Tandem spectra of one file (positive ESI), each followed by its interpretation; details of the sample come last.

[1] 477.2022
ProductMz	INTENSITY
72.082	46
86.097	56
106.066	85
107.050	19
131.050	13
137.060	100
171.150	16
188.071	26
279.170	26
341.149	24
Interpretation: Small ions: 171.150 C9H19N2O+, 137.060 C8H9O2+, 107.050 C7H7O+, 106.066 C7H8N+, 86.097 C5H12N+, 72.082 C4H10N+. It comes off at 11.7 min.

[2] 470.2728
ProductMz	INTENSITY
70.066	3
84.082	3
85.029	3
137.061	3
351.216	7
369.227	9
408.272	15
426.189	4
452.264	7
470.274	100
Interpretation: C22H41NNaO8+; most likely C22H41NO8 as [M+Na]+. No structure assigned. Another ion of the same compound would help confirm this. It comes off at 11.7 min.
Annotated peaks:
  70.066: C4H8N+
  84.082: C5H10N+
  85.029: C4H5O2+
  137.061: C8H9O2+
  351.216: C18H32NaO5+
  369.227: C18H34NaO6+
  452.264: C22H39NNaO7+ loss of H2O
  470.274: C22H41NNaO8+ (precursor)

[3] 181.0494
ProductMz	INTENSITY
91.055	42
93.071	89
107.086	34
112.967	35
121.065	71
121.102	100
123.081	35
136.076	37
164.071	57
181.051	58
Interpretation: Best ion formula, uncertain: C9H9O4+. It comes off at 11.7 min.

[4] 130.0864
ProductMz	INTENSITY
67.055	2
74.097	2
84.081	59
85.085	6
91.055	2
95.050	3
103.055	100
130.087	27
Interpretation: C6H12NO2+; most likely C6H11NO2 as [M+H]+. No structure assigned. Much of the strong signal is not assigned to this ion. It comes off at 11.7 min.

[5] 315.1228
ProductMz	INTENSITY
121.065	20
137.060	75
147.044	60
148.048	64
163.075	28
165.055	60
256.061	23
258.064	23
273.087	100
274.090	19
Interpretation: C18H19O5+; most likely C18H18O5 as [M+H]+. No structure assigned. It comes off at 11.7 min.
Annotated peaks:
  121.065: C8H9O+
  137.060: C8H9O2+
  147.044: C9H7O2+
  163.075: C10H11O2+
  165.055: C9H9O3+

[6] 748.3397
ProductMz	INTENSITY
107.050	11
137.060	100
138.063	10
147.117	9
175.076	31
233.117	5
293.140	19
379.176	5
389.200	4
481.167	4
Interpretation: C34H54NO17+; most likely C34H50O17 as [M+NH4]+. No structure assigned. Another ion of the same compound would help confirm this. It comes off at 11.7 min.
Annotated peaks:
  107.050: C7H7O+
  137.060: C8H9O2+
  147.117: C11H15+
  175.076: C11H11O2+
  293.140: C16H21O5+
  379.176: C20H27O7+

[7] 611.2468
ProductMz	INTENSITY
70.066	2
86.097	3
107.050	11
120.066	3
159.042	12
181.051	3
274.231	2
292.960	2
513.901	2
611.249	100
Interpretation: Small ions: 120.066 C4H10NO3+, 107.050 C7H7O+, 86.097 C5H12N+. It comes off at 11.8 min.

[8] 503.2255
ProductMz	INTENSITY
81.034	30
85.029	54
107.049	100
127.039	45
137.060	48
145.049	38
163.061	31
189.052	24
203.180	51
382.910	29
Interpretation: Small ions: 163.061 C6H11O5+, 107.049 C7H7O+, 85.029 C4H5O2+, 81.034 C5H5O+. It comes off at 11.8 min.

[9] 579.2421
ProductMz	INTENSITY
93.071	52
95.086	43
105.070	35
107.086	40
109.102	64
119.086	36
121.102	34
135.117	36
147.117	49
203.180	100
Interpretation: Small ions: 147.117 C11H15+, 135.117 C10H15+, 121.102 C9H13+, 119.086 C9H11+, 109.102 C8H13+, 107.086 C8H11+, 105.070 C8H9+, 95.086 C7H11+, 93.071 C7H9+. Candidate ion formulas, none certain: C22H44O15P+ (93% of fragment height); C27H40NaO12+ (93% of fragment height). It comes off at 11.8 min.

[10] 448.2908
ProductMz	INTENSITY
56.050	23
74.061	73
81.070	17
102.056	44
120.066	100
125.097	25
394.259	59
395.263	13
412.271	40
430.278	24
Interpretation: C22H42NO8+; most likely C22H41NO8 as [M+H]+. No structure assigned. It comes off at 11.8 min.
Annotated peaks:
  56.050: C3H6N+
  74.061: C3H8NO+
  81.070: C6H9+
  102.056: C4H8NO2+
  120.066: C4H10NO3+
  125.097: C8H13O+
  412.271: C22H38NO6+ loss of 2 H2O

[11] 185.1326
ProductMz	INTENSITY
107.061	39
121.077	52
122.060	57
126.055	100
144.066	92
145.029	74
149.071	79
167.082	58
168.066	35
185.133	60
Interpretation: Not annotated. It comes off at 11.8 min.

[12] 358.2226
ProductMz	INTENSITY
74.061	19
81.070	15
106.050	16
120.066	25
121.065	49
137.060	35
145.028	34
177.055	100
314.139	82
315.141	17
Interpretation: C18H32NO6+; most likely C18H31NO6 as [M+H]+. No structure assigned. It comes off at 11.8 min.
Annotated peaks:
  74.061: C3H8NO+
  81.070: C6H9+
  106.050: C3H8NO3+
  120.066: C4H10NO3+
  121.065: C8H9O+
  137.060: C8H9O2+
  145.028: C9H5O2+
  177.055: C10H9O3+

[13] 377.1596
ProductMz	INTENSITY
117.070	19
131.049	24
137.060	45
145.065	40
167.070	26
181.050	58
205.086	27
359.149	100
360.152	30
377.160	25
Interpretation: C20H25O7+; most likely C20H24O7 as [M+H]+. No structure assigned. It comes off at 11.9 min.
Annotated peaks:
  117.070: C9H9+
  131.049: C9H7O+
  137.060: C8H9O2+
  145.065: C10H9O+
  167.070: C9H11O3+
  181.050: C9H9O4+
  205.086: C12H13O3+
  377.160: C20H25O7+ (precursor)

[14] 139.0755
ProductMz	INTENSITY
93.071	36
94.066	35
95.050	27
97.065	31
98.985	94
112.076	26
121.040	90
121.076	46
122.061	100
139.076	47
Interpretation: Mass differences fit C2H2O to 97.065, CH2O2 to 93.071. Small ions: 97.065 C6H9O+, 95.050 C6H7O+, 94.066 C6H8N+, 93.071 C7H9+. It comes off at 12.0 min.

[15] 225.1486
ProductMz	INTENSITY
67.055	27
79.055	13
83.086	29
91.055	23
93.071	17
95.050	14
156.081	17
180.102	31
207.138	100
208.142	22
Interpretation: C13H21O3+; most likely C13H20O3 as [M+H]+. No structure assigned. It comes off at 12.0 min.
Annotated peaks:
  67.055: C5H7+
  79.055: C6H7+
  83.086: C6H11+
  91.055: C7H7+
  93.071: C7H9+
  95.050: C6H7O+
  207.138: C13H19O2+ loss of H2O

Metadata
Organism or sample type: Cyrtopodium glutiniferum
Mass spectrometer: Q Exactive Plus
Preparation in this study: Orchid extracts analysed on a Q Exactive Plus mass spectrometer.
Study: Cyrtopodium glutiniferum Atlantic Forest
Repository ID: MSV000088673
